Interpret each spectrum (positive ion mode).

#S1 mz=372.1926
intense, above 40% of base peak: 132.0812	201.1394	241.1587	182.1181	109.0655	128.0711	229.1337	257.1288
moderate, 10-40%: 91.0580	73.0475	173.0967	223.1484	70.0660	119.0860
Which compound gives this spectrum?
Tentative composition C20H26N3O4+. Retention time: 13.1 min.
Peak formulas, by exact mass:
  257.1288 = C15H17N2O2+
  229.1337 = C14H17N2O+
  223.1484 = C17H19+
  201.1394 = C13H17N2+
  182.1181 = C10H16NO2+
  173.0967 = C12H13O+
  132.0812 = C9H10N+
  128.0711 = C6H10NO2+
  119.0860 = C9H11+
  109.0655 = C7H9O+
  70.0660 = C4H8N+

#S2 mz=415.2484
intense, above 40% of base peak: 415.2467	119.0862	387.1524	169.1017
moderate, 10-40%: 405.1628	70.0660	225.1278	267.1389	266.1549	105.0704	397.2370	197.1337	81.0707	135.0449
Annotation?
By mass alone: 169.1017 C13H13+, 119.0862 C9H11+, 105.0704 C8H9+, 81.0707 C6H9+. Retention time: 13.1 min.

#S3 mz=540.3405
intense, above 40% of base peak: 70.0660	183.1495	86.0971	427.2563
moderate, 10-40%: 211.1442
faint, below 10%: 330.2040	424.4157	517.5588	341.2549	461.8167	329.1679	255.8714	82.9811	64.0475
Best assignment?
[M+H]+ of C26H45N5O7; a weak lead is CCC(C)C(N)C(=O)N1CCCC1C(=O)N1CCCC1C(=O)NC(CC(C)C)C(=O)NC(C(=O)O)C(C)O or something close to it. Retention time: 13.0 min.
Peak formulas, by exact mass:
  427.2563 = C20H35N4O6+
  330.2040 = C15H28N3O5+
  211.1442 = C11H19N2O2+
  183.1495 = C10H19N2O+
  86.0971 = C5H12N+
  70.0660 = C4H8N+
Ranked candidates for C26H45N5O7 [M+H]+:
  CCC(C)C(N)C(=O)N1CCCC1C(=O)N1CCCC1C(=O)NC(CC(C)C)C(=O)NC(C(=O)O)C(C)O 0.27
  CCC(C)C(N)C(=O)N1CCCC1C(=O)N1CCCC1C(=O)NC(C(=O)NC(C(=O)O)C(C)O)C(C)CC (in silico) 0.03
  CC(C)CC(N)C(=O)N1CCCC1C(=O)N1CCCC1C(=O)NC(CC(C)C)C(=O)NC(C(=O)O)C(C)O (in silico) 0.03
  not listed 0.67

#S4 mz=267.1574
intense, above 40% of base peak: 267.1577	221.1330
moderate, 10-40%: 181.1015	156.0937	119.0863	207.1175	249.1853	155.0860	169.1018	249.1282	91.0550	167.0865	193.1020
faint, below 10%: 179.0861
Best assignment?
Composition C13H24NaO4+; not identified further. Another ion of the same compound would help confirm this. Retention time: 13.2 min.

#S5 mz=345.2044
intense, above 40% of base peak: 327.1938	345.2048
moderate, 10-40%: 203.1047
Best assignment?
Neutral losses: H2O to 327.1938. Ranked ion formulas (unconfirmed): C19H30NaO4+, score 0.34. Retention time: 13.1 min.

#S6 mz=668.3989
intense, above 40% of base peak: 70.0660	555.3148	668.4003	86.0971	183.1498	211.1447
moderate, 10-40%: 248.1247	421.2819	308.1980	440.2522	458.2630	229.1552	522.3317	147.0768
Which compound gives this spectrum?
[M+H]+ of C31H53N7O9; a weak lead is CCC(C)C(N)C(=O)N1CCCC1C(=O)N1CCCC1C(=O)NC(CC(C)C)C(=O)NC(C(=O)NC(CCC(N)=O)C(=O)O)C(C)O or something close to it. Retention time: 13.0 min.
Peak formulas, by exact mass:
  668.4003 = C31H54N7O9+ precursor
  555.3148 = C25H43N6O8+
  522.3317 = C26H44N5O6+
  458.2630 = C20H36N5O7+
  440.2522 = C20H34N5O6+
  308.1980 = C16H26N3O3+
  248.1247 = C9H18N3O5+
  229.1552 = C11H21N2O3+
  211.1447 = C11H19N2O2+
  183.1498 = C10H19N2O+
  147.0768 = C5H11N2O3+
  86.0971 = C5H12N+
  70.0660 = C4H8N+
Ranked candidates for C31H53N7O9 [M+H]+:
  CCC(C)C(N)C(=O)N1CCCC1C(=O)N1CCCC1C(=O)NC(CC(C)C)C(=O)NC(C(=O)NC(CCC(N)=O)C(=O)O)C(C)O 0.20
  not listed 0.80

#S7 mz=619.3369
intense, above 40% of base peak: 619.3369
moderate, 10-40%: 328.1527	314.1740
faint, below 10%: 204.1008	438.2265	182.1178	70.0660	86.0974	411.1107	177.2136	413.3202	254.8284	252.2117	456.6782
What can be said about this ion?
Ranked ion formulas (unconfirmed): C34H48N2NaO7+, score 0.17. Retention time: 13.2 min.

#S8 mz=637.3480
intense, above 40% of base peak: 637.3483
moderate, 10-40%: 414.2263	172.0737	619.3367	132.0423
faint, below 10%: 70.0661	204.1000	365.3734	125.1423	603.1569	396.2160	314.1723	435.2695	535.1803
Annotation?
Tentative composition C34H50N2NaO8+. Retention time: 13.1 min.
Peak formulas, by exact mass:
  637.3483 = C34H50N2NaO8+ precursor
  619.3367 = C34H48N2NaO7+ loss of H2O
  414.2263 = C22H33NNaO5+
  396.2160 = C22H31NNaO4+
  204.1000 = C10H15NNaO2+
  172.0737 = C9H11NNaO+
  132.0423 = C6H7NNaO+
  70.0661 = C4H8N+

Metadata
Species: Bacillus amyloliquefaciens
Instrument: Q Exactive
Study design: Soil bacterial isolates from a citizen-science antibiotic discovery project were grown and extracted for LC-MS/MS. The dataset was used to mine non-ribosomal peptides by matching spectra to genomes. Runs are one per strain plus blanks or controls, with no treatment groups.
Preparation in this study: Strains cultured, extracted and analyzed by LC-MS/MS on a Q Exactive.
Strain: GZYCT-4
Title: Tiny Earth JGI strains Batch 1
MassIVE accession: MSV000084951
